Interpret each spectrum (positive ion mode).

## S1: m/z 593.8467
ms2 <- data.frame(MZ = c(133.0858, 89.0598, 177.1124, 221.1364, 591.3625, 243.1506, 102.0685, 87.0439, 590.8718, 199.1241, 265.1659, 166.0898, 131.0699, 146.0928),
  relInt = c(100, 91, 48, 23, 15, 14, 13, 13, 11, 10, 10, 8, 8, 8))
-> Small ions: 89.0598 C4H9O2+, 87.0439 C4H7O2+. Possible markers: 89.0598 (polyethylene glycol unit). Formula: undetermined. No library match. Retention time: 3.6 min.

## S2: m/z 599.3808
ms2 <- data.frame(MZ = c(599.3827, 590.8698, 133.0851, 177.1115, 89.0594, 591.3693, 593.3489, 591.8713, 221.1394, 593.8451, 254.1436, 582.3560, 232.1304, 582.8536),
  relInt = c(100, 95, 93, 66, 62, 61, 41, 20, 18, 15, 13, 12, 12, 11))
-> Precursor loses NH3 to 582.3560. Small ions: 89.0594 C4H9O2+. Possible markers: 89.0594 (polyethylene glycol unit). Formula: undetermined. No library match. Retention time: 3.6 min.

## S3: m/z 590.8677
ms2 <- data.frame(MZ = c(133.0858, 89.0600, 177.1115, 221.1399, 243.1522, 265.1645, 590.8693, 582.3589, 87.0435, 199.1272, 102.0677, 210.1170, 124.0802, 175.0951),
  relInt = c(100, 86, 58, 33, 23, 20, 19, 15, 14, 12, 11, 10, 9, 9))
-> Small ions: 89.0600 C4H9O2+, 87.0435 C4H7O2+. Possible markers: 89.0600 (polyethylene glycol unit). Formula: undetermined. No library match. Retention time: 3.6 min.

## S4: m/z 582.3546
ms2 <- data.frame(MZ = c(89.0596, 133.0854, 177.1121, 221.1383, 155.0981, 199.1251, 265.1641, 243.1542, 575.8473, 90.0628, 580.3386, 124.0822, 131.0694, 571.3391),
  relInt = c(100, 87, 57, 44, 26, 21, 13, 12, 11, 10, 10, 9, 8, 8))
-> Small ions: 89.0596 C4H9O2+. Possible markers: 89.0596 (polyethylene glycol unit). Formula: undetermined. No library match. Retention time: 3.6 min.

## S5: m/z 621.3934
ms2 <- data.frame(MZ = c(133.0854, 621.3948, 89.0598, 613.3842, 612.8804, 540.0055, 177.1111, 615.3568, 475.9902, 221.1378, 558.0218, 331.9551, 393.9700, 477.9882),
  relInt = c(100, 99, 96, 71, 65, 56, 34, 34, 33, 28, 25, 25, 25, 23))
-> Small ions: 89.0598 C4H9O2+. Possible markers: 89.0598 (polyethylene glycol unit). Formula: undetermined. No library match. Retention time: 3.6 min.

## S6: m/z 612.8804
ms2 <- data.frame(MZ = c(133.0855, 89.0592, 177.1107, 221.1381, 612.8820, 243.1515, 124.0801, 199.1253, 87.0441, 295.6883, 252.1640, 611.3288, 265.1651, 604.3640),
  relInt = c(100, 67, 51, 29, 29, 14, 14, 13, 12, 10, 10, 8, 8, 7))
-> Small ions: 89.0592 C4H9O2+, 87.0441 C4H7O2+. Possible markers: 89.0592 (polyethylene glycol unit). Formula: undetermined. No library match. Retention time: 3.6 min.

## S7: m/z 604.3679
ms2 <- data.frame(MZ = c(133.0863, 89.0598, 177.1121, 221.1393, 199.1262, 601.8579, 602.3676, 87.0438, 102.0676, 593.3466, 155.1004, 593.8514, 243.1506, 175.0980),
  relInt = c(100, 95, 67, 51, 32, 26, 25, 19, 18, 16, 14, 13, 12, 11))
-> Tentative composition C30H54NO11+. A better scan would help confirm this. Estimated probability 0.85. Retention time: 3.6 min.

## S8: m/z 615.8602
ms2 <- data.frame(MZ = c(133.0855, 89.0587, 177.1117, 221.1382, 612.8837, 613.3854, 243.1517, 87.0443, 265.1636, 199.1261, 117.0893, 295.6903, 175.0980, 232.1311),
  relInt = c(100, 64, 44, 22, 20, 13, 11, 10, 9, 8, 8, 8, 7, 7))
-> Small ions: 89.0587 C4H9O2+, 87.0443 C4H7O2+. Possible markers: 89.0587 (polyethylene glycol unit). Formula: undetermined. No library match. Retention time: 3.6 min.

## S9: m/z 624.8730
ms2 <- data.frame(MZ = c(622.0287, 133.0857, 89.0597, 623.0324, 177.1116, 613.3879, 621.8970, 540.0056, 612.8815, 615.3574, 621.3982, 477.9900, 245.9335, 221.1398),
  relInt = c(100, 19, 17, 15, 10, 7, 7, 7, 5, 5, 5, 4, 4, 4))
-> Small ions: 89.0597 C4H9O2+. Possible markers: 89.0597 (polyethylene glycol unit). Formula: undetermined. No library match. Retention time: 3.6 min.

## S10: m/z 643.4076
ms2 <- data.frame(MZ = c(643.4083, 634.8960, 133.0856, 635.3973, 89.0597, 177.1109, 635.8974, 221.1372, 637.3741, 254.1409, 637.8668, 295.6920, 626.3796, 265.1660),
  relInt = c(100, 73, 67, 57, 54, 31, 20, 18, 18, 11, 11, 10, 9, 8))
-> Precursor loses NH3 to 626.3796. Small ions: 89.0597 C4H9O2+. Possible markers: 89.0597 (polyethylene glycol unit). Formula: undetermined. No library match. Retention time: 3.6 min.

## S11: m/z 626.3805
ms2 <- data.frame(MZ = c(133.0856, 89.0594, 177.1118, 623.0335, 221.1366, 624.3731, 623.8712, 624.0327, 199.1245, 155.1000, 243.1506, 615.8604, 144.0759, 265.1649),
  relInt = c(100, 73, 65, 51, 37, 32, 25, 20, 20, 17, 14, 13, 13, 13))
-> Small ions: 144.0759 C5H10N3O2+, 89.0594 C4H9O2+. Possible markers: 89.0594 (polyethylene glycol unit). Formula: undetermined. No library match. Retention time: 3.6 min.

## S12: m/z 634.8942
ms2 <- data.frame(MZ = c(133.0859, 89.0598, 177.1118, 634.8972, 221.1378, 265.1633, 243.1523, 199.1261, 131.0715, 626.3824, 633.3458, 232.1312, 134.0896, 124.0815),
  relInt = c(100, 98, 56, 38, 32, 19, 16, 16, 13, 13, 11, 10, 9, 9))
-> Small ions: 89.0598 C4H9O2+. Possible markers: 89.0598 (polyethylene glycol unit). Formula: undetermined. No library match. Retention time: 3.6 min.

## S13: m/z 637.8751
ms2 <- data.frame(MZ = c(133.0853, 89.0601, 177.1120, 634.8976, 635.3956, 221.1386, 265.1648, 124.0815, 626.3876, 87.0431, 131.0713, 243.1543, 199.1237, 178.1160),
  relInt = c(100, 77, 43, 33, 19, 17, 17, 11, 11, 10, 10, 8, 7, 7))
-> Small ions: 89.0601 C4H9O2+, 87.0431 C4H7O2+. Possible markers: 89.0601 (polyethylene glycol unit). Formula: undetermined. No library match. Retention time: 3.6 min.

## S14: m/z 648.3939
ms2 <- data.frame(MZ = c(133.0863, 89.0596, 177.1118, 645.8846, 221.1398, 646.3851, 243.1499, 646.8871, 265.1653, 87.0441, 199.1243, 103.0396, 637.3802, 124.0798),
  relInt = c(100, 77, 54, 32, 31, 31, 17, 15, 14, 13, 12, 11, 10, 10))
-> Tentative composition C32H58NO12+. A better scan would help confirm this. Estimated probability 0.77. Retention time: 3.6 min.

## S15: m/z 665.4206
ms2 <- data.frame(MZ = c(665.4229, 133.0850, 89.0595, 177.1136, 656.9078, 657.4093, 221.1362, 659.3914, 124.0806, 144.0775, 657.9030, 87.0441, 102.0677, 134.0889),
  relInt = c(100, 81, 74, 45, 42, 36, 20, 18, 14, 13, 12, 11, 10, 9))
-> Tentative composition C32H66KO11+. A better scan would help confirm this. Retention time: 3.6 min.

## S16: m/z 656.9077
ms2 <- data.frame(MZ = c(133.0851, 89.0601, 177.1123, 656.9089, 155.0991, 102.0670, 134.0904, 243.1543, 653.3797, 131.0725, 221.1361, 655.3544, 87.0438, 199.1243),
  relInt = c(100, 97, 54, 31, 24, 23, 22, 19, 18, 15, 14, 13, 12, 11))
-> Small ions: 89.0601 C4H9O2+, 87.0438 C4H7O2+. Possible markers: 89.0601 (polyethylene glycol unit). Formula: undetermined. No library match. Retention time: 3.6 min.

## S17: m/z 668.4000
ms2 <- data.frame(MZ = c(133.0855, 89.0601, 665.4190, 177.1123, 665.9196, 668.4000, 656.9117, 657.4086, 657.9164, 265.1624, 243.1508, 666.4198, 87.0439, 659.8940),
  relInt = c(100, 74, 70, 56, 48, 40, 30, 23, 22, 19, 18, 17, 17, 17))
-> Small ions: 89.0601 C4H9O2+, 87.0439 C4H7O2+. Possible markers: 89.0601 (polyethylene glycol unit). Formula: undetermined. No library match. Retention time: 3.7 min.

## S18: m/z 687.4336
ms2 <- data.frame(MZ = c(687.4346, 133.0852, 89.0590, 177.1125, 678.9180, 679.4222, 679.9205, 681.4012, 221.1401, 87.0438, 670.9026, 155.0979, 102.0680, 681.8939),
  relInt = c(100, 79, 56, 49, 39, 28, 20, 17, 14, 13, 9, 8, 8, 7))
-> Small ions: 89.0590 C4H9O2+, 87.0438 C4H7O2+. Possible markers: 89.0590 (polyethylene glycol unit). Formula: undetermined. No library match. Retention time: 3.7 min.

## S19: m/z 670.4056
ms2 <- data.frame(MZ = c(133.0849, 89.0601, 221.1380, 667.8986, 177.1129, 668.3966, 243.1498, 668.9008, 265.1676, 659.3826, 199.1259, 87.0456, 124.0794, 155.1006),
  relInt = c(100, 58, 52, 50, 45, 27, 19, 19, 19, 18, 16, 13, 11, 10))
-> Small ions: 89.0601 C4H9O2+. Possible markers: 89.0601 (polyethylene glycol unit). Formula: undetermined. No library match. Retention time: 3.7 min.

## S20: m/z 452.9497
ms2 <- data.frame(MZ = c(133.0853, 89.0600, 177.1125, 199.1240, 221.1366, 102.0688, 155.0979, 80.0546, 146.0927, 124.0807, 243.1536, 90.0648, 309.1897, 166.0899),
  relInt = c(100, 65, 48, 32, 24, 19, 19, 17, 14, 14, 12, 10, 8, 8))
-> Small ions: 89.0600 C4H9O2+. Possible markers: 89.0600 (polyethylene glycol unit). Formula: undetermined. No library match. Retention time: 3.7 min.

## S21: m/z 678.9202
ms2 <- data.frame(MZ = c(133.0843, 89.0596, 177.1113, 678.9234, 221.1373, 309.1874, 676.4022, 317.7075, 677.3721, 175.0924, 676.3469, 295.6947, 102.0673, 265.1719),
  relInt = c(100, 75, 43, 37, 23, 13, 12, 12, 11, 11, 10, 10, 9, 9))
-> Small ions: 89.0596 C4H9O2+. Possible markers: 89.0596 (polyethylene glycol unit). Formula: undetermined. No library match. Retention time: 3.7 min.

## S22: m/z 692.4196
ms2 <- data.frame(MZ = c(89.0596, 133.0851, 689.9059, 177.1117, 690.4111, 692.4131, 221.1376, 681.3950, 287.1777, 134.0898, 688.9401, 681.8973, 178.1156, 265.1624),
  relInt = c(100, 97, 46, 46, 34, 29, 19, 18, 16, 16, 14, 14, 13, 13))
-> Tentative composition C34H62NO13+. A better scan would help confirm this. Estimated probability 0.80. Retention time: 3.7 min.

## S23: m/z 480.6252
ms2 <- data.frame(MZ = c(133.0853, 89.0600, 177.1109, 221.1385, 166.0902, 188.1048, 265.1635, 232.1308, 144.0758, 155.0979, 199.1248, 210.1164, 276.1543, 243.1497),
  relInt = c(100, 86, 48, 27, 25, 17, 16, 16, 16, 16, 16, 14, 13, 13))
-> Small ions: 144.0758 C5H10N3O2+, 89.0600 C4H9O2+. Possible markers: 89.0600 (polyethylene glycol unit). Formula: undetermined. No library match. Retention time: 3.7 min.

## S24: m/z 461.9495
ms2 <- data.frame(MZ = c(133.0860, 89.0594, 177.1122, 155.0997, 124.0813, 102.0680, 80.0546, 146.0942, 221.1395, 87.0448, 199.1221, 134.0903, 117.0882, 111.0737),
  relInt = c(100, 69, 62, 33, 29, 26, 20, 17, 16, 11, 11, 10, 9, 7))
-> Small ions: 89.0594 C4H9O2+. Possible markers: 89.0594 (polyethylene glycol unit). Formula: undetermined. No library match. Retention time: 3.7 min.

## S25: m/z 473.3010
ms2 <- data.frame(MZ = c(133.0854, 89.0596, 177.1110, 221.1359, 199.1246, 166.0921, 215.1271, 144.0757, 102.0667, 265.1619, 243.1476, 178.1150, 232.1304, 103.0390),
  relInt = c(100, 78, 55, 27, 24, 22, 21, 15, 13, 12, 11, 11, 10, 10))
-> Small ions: 144.0757 C5H10N3O2+, 103.0390 C4H7O3+, 89.0596 C4H9O2+. Possible markers: 89.0596 (polyethylene glycol unit). Formula: undetermined. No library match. Retention time: 3.7 min.

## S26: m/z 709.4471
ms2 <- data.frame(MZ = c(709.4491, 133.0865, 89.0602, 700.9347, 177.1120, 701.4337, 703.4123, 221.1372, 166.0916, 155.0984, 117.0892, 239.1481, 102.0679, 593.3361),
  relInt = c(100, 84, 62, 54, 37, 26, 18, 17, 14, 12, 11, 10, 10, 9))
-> Tentative composition C34H65N2O13+. This ion alone may not settle the call. Estimated probability 0.77. Retention time: 3.7 min.

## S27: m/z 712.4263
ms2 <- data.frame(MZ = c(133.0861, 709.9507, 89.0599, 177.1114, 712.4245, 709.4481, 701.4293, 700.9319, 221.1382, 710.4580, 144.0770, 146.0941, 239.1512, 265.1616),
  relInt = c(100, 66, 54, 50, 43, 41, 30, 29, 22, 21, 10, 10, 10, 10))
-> Small ions: 89.0599 C4H9O2+. Possible markers: 89.0599 (polyethylene glycol unit). Formula: undetermined. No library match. Retention time: 3.7 min.

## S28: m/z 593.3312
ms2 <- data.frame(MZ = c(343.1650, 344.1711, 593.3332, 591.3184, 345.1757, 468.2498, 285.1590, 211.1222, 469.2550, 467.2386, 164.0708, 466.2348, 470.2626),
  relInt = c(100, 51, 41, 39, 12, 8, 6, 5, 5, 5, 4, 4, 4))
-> Assigned ions: 343.1650 C19H23N2O4+, 285.1590 C17H21N2O2+, 211.1222 C14H15N2+, 164.0708 C9H10NO2+. C33H45N4O6+; most likely C33H44N4O6 as [M+H]+. No structure assigned. Estimated probability 0.86. Retention time: 3.7 min.
Possible structures for C33H44N4O6 [M+H]+ (probability): CCC1=C(C)C(=O)NC1CC1=NC(=Cc2[nH]c(CC3NC(=O)C(CC)C3C)c(C)c2CCC(=O)O)C(CCC(=O)O)=C1C (in silico): 12%; CCC=C(C)C(Cc1[nH]c(C=C2N=C(CC3NC(=O)C(C)=C3CC)C(C)=C2CCC(=O)O)c(CCC(=O)O)c1C)NC=O: 4%; none of these: 84%

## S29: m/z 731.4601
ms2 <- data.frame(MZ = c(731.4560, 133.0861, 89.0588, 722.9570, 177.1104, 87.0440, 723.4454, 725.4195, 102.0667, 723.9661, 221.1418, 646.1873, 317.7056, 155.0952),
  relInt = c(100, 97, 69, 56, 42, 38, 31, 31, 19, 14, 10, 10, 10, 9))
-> Tentative composition C38H67O13+. A better scan would help confirm this. Estimated probability 0.75. Retention time: 3.7 min.

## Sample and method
Source: Homo sapiens
Mass spectrometer: maXis impact HD
Sample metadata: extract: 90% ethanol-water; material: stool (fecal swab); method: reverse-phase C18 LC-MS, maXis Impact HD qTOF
Title: American Gut Phase 1 - Metabolomics
Tags: human, stool, fecal, metabolome
